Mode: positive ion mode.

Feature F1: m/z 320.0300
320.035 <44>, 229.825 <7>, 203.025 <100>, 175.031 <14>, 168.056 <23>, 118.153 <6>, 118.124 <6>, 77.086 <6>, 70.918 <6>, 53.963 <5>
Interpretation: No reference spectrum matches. Formula: undetermined. Retention time: 0.7 min.

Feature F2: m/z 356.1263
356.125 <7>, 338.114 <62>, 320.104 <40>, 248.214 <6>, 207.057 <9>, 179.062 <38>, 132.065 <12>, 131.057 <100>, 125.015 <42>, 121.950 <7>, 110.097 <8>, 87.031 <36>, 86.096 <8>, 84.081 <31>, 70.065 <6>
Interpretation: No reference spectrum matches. Formula candidates: C16H23NO6P+ 0.63; C17H23ClNO5+ 0.08. If right, neutral C16H22NO6P, [M+H]+. Assuming C16H23NO6P+: main product ions: 338.114 C16H21NO5P+, 320.104 C16H19NO4P+, 132.065 C5H10NO3+, 110.097 C7H12N+, 86.096 C5H12N+, 84.081 C5H10N+, 70.065 C4H8N+. Neutral losses: 2 H2O to 320.104. Retention time: 2.6 min.

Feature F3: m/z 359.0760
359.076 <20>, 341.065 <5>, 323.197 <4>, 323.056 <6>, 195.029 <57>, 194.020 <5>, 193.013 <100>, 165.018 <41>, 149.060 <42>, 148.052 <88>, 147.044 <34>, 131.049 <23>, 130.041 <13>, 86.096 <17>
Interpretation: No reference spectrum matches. Formula candidates: C10H21N2O8P2+ 0.19. Small ions: 86.096 C5H12N+. Possible markers: 86.096 (leucine or isoleucine immonium). Retention time: 3.1 min.

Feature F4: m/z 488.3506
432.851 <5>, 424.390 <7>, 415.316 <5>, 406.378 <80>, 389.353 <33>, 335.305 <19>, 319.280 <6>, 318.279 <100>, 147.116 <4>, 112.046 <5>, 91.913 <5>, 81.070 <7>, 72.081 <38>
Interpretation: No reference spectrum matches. Formula: undetermined. Small ions: 81.070 C6H9+, 72.081 C4H10N+. Retention time: 4.1 min.

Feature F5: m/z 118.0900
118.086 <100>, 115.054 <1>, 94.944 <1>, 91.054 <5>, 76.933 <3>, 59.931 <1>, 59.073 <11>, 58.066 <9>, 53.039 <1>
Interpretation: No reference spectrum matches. Formula: undetermined. Retention time: 5.3 min.

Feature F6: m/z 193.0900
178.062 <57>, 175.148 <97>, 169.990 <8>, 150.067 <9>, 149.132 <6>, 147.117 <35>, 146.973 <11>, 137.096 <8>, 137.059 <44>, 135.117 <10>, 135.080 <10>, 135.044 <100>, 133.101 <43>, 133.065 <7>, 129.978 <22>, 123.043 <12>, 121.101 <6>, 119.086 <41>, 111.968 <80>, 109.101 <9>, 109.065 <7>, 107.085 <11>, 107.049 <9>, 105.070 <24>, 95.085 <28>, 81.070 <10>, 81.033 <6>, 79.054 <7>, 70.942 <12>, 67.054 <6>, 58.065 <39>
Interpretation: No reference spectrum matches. Formula: undetermined. Small ions: 147.117 C11H15+, 133.101 C10H13+, 119.086 C9H11+. Retention time: 6.2 min.

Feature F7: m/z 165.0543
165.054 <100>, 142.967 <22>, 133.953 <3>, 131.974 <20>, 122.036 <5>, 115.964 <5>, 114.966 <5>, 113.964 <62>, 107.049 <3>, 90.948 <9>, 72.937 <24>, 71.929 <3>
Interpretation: Ion formula probably C9H9O3+. Some main peaks are unassigned, so the spectrum may be mixed. Retention time: 6.3 min.

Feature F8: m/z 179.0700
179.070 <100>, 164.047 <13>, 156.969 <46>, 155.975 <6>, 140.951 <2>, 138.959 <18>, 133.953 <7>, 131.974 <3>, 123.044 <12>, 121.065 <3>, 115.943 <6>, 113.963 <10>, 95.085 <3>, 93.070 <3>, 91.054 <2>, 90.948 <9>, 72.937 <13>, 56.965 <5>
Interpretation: Ion formula probably C10H11O3+. May be an in-source fragment. Retention time: 6.3 min.

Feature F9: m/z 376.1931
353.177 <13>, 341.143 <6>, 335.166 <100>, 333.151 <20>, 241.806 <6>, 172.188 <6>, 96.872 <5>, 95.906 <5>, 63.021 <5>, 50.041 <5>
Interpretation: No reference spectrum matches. Formula candidates: C21H30NO3S+ 0.53. If right, neutral C21H29NO3S, [M+H]+. Assuming C21H30NO3S+: fragments: 335.166 C19H27O3S+, 333.151 C19H25O3S+. Retention time: 6.7 min.

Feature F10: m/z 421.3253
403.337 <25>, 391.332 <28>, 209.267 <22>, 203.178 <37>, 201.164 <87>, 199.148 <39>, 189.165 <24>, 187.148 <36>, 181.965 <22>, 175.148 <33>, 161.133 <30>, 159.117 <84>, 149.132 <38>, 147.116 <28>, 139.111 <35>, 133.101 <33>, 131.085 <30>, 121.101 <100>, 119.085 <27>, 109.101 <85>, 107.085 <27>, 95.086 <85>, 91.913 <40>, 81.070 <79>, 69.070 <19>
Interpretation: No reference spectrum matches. Formula candidates: C21H45N2O6+ 0.14. Small ions: 161.133 C12H17+, 159.117 C12H15+, 149.132 C11H17+, 147.116 C11H15+, 139.111 C9H15O+, 133.101 C10H13+, 131.085 C10H11+, 121.101 C9H13+, 119.085 C9H11+, 109.101 C8H13+, 107.085 C8H11+, 95.086 C7H11+, 81.070 C6H9+, 69.070 C5H9+. Retention time: 7.3 min.

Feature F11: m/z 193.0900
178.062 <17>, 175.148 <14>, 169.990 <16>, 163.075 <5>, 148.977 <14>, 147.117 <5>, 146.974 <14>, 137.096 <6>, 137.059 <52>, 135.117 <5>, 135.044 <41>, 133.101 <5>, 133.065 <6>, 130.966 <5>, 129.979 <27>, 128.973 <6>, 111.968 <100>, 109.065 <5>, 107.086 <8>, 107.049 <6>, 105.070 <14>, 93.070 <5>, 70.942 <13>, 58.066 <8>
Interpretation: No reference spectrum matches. Formula: undetermined. Small ions: 133.101 C10H13+. Retention time: 7.3 min.

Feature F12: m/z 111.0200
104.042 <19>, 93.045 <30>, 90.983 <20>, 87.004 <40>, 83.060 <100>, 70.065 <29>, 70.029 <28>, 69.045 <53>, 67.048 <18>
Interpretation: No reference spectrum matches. Formula: undetermined. Retention time: 11.7 min.

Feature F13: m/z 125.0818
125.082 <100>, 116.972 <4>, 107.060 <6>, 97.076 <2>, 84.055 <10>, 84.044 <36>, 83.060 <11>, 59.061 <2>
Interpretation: Ion formula probably C5H9N4+. Retention time: 11.8 min.

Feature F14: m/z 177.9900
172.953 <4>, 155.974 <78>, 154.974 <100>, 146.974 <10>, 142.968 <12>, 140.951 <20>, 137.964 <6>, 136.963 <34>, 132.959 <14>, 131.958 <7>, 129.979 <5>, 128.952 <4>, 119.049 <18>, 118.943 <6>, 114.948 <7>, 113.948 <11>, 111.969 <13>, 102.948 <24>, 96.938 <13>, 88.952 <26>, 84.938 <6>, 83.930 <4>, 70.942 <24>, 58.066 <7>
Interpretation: Likely inorganic or metal-containing ion. Retention time: 12.0 min.

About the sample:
Sample origin: Mus musculus
Acquired on: Q Exactive
Latitude and longitude as deposited: 42.06 N, 87.67 W
Time: surgery
Strain: C57BL/6N
Extract: methanol-water (1:1)
Treatment: MV
Method: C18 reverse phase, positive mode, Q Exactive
Material: stool
Sleep: sleep deprivation
Project: ONR Primary - Stool
